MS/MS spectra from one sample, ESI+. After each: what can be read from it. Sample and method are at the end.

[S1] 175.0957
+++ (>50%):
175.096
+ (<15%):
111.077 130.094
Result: Ion formula probably C8H15O4+. A better scan would help confirm this. tR 2.8 min.

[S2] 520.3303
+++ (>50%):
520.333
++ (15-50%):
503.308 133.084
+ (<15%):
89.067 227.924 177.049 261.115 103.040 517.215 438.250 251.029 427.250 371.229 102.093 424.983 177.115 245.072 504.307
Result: The ion is C22H50NO12+. A better scan would help confirm this. tR 2.9 min.

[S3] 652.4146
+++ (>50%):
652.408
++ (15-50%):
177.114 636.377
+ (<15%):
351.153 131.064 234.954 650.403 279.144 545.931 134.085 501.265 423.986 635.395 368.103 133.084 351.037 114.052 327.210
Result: Ion formula probably C28H62NO15+. A better scan would help confirm this. tR 3.1 min.

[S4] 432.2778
+++ (>50%):
415.254 [C18H39O10+ (NH3 lost)]
++ (15-50%):
432.282 [precursor] 416.261 177.111 [C8H17O4+] 133.082
+ (<15%):
327.202 [C14H31O8+] 221.135 265.171 273.090 251.134 290.981 266.126 417.281 149.096 [C10H13O+] 245.071 261.050 371.235 248.046
Result: [M+NH4]+ of C18H38O10; a weak lead is Nonaethylene glycol, OCCOCCOCCOCCOCCOCCOCCOCCOCCO or something close to it. The call may need more than this one scan. tR 2.7 min.
Structure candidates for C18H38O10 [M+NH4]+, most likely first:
- Nonaethylene glycol, OCCOCCOCCOCCOCCOCCOCCOCCOCCO 0.48
- something else 0.52

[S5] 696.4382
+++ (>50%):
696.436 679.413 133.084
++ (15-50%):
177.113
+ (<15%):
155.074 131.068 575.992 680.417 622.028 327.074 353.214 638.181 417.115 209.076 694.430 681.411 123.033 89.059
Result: Ion formula probably C30H66NO16+. A better scan would help confirm this. tR 3.2 min.

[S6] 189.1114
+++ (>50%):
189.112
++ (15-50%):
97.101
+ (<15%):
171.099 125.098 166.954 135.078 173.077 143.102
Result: The ion is C9H17O4+. A better scan would help confirm this. tR 3.3 min.

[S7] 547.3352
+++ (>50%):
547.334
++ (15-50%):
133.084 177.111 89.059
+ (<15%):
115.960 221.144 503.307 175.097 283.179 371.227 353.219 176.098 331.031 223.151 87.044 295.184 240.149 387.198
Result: Ion formula probably C24H51O13+. tR 3.0 min.

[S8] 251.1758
+++ (>50%):
251.176 [precursor]
+ (<15%):
164.106 [C10H14NO+ (C4H9NO lost)] 183.102 101.059 [C5H9O2+] 232.104 220.114 176.056 193.121 [C12H17O2+ (C2H6N2 lost)] 96.093 88.070
Result: Ion formula probably C14H23N2O2+. tR 2.9 min.
Structure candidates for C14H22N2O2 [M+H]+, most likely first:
- 2-(4-ethoxyanilino)-N-propylpropanamide, CCCNC(=O)C(C)Nc1ccc(OCC)cc1 0.12
- something else 0.88

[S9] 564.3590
+++ (>50%):
564.359 [precursor]
++ (15-50%):
547.333 [C24H51O13+ (NH3 lost)]
+ (<15%):
548.337 133.087 [C6H13O3+] 177.112 [C8H17O4+] 89.061 221.143 441.265 265.159 [C19H21O+] 131.066 309.182 562.311 353.217 167.072 327.205 506.139 178.122 177.052
Result: [M+NH4]+ of C24H50O13, probably dodecaethylene glycol, OCCOCCOCCOCCOCCOCCOCCOCCOCCOCCOCCOCCO. A better scan would help confirm this. tR 3.0 min.
Structure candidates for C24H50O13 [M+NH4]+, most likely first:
- dodecaethylene glycol, OCCOCCOCCOCCOCCOCCOCCOCCOCCOCCOCCOCCO 0.80
- something else 0.20

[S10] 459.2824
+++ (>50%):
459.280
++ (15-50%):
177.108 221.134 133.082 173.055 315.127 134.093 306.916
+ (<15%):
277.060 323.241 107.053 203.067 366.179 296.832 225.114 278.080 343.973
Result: The ion is C20H43O11+. A better scan would help confirm this. tR 2.7 min.

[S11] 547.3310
+++ (>50%):
133.085 [C6H13O3+] 547.329 [precursor]
++ (15-50%):
177.115 265.165 [C12H25O6+] 416.261 381.017
+ (<15%):
453.195 244.018 342.919 540.230 299.085 448.047 502.833 258.151
Result: [M+H]+ of C24H50O13, probably dodecaethylene glycol, OCCOCCOCCOCCOCCOCCOCCOCCOCCOCCOCCOCCO. tR 3.0 min.
Structure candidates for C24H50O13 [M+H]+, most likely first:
- dodecaethylene glycol, OCCOCCOCCOCCOCCOCCOCCOCCOCCOCCOCCOCCO 0.77
- something else 0.23

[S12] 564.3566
+++ (>50%):
564.356 [precursor] 133.085 [C6H13O3+] 547.333 [C24H51O13+ (NH3 lost)]
+ (<15%):
177.112 [C8H17O4+] 327.199 [C14H31O8+] 265.163 [C12H25O6+] 178.109 562.257 275.931 540.499 329.074 548.333 561.245 305.048 269.124 [C10H21O8+] 231.087 [C10H15O6+] 285.136 [C17H19NO3+•] 515.353
Result: [M+NH4]+ of C24H50O13, probably dodecaethylene glycol, OCCOCCOCCOCCOCCOCCOCCOCCOCCOCCOCCOCCO. tR 3.0 min.
Structure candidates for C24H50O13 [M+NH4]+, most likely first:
- dodecaethylene glycol, OCCOCCOCCOCCOCCOCCOCCOCCOCCOCCOCCOCCO 0.79
- something else 0.21

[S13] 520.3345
+++ (>50%):
520.335 [precursor] 503.306 [C22H47O12+ (NH3 lost)]
++ (15-50%):
133.084
+ (<15%):
504.297 131.095 177.109 510.006 460.281 518.289 89.058 221.138 [C10H21O5+] 409.204 397.246 131.070 [C6H11O3+] 240.146 [C9H22NO6+] 504.247 191.091 [C8H15O5+] 265.945
Result: Likely undecaethylene glycol, OCCOCCOCCOCCOCCOCCOCCOCCOCCOCCOCCO or a close isomer (C22H46O12, [M+NH4]+). tR 2.9 min.
Structure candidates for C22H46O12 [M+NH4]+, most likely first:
- undecaethylene glycol, OCCOCCOCCOCCOCCOCCOCCOCCOCCOCCOCCO 0.47
- something else 0.53

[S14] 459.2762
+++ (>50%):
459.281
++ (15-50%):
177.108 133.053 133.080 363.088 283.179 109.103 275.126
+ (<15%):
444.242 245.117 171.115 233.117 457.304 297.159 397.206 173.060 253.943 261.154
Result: Ion formula probably C20H43O11+. A better scan would help confirm this. tR 2.7 min.

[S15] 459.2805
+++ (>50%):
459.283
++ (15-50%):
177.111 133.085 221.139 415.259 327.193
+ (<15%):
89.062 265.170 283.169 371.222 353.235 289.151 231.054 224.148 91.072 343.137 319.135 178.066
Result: [M+H]+ of C20H42O11, probably decaethylene glycol, OCCOCCOCCOCCOCCOCCOCCOCCOCCOCCO. tR 2.8 min.

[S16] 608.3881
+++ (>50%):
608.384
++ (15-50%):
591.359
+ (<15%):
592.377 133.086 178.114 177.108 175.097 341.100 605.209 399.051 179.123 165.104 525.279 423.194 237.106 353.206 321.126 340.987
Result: The ion is C26H58NO14+. A better scan would help confirm this. tR 3.1 min.

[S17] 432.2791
+++ (>50%):
415.254 [C18H39O10+ (NH3 lost)] 432.279 [precursor]
++ (15-50%):
133.084
+ (<15%):
416.252 177.112 [C8H17O4+] 371.236 134.087 417.259 283.166 239.149 368.183 177.166 327.202 247.055 184.059 222.132 250.082 361.410
Result: Ion formula probably C18H42NO10+. This ion alone may not settle the call. tR 2.7 min.

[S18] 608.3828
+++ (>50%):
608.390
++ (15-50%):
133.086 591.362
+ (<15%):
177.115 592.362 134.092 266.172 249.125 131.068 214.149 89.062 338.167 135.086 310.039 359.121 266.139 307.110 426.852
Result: Ion formula probably C26H58NO14+. tR 3.1 min.

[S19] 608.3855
+++ (>50%):
608.384 [precursor]
++ (15-50%):
591.357 [C26H55O14+ (NH3 lost)] 592.358 [C25H54NO14+ (CH4 lost)] 133.086 [C6H13O3+]
+ (<15%):
89.058 177.109 365.176 308.129 297.045 [C9H13O11+] 243.054 123.043 [C7H7O2+] 249.007 [C4H9O12+] 369.110 283.173 [C12H27O7+] 157.082 497.990 606.236 329.974
Result: Ion formula probably C26H58NO14+. tR 3.1 min.

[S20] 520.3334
+++ (>50%):
520.333 [precursor] 503.303 [C22H47O12+ (NH3 lost)]
++ (15-50%):
133.086 [C6H13O3+]
+ (<15%):
504.315 89.060 [C4H9O2+] 177.112 [C8H17O4+] 221.137 [C10H21O5+] 283.165 506.306 505.318 179.129 [C8H19O4+] 239.146 167.035 175.088 347.148 357.916 397.250 176.927
Result: [M+NH4]+ of C22H46O12, probably undecaethylene glycol, OCCOCCOCCOCCOCCOCCOCCOCCOCCOCCOCCO. tR 3.0 min.
Structure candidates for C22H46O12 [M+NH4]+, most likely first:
- undecaethylene glycol, OCCOCCOCCOCCOCCOCCOCCOCCOCCOCCOCCO 0.82
- something else 0.18

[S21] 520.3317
+++ (>50%):
520.335 [precursor] 503.308 [C22H47O12+ (NH3 lost)]
++ (15-50%):
504.313
+ (<15%):
133.084 177.115 [C11H15NO+•] 89.058 459.272 236.968 505.303 293.167 147.065 [C6H11O4+] 469.170 175.091 300.077 337.058 286.908 353.214 179.125
Result: [M+NH4]+ of C22H46O12; best candidate, uncertain: undecaethylene glycol, OCCOCCOCCOCCOCCOCCOCCOCCOCCOCCOCCO. Likely class: Organooxygen compounds. A better scan would help confirm this. tR 3.0 min.
Structure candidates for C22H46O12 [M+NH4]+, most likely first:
- undecaethylene glycol, OCCOCCOCCOCCOCCOCCOCCOCCOCCOCCOCCO 0.69
- something else 0.31

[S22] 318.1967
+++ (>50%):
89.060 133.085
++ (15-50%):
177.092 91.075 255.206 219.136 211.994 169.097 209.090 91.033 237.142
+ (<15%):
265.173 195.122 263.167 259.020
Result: Low-mass fragments fit 91.075 C4H11O2+, 89.060 C4H9O2+. Commonly read as 89.060 (polyethylene glycol unit), though other structures fit. tR 3.2 min.

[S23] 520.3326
+++ (>50%):
520.334 [precursor]
++ (15-50%):
503.302 [C22H47O12+ (NH3 lost)]
+ (<15%):
177.107 504.313 133.086 [C6H13O3+] 221.137 [C10H21O5+] 331.229 415.241 493.250 271.030 134.087 265.168 [C15H23NO3+•] 284.175 [C19H24O2+•] 89.059 [C4H9O2+] 397.243 217.129 297.931 280.142
Result: [M+NH4]+ of C22H46O12, probably undecaethylene glycol, OCCOCCOCCOCCOCCOCCOCCOCCOCCOCCOCCO. A better scan would help confirm this. tR 2.9 min.
Structure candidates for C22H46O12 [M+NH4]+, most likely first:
- undecaethylene glycol, OCCOCCOCCOCCOCCOCCOCCOCCOCCOCCOCCO 0.71
- something else 0.29

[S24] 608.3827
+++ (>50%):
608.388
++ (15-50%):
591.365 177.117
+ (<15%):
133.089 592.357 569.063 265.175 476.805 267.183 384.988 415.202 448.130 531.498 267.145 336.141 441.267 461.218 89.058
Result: Ion formula probably C26H58NO14+. tR 3.1 min.

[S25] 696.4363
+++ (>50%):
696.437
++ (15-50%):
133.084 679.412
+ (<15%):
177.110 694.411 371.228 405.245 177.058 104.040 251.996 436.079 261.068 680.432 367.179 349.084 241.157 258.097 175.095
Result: Ion formula probably C30H66NO16+. tR 3.2 min.

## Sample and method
Sample origin: Homo sapiens
Acquired on: maXis
Preparation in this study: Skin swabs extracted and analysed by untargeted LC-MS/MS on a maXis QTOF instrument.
Material: skin swab
Clinical group: psoriasis
Dataset: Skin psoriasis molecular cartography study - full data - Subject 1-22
Keywords: Skin, Psoriasis
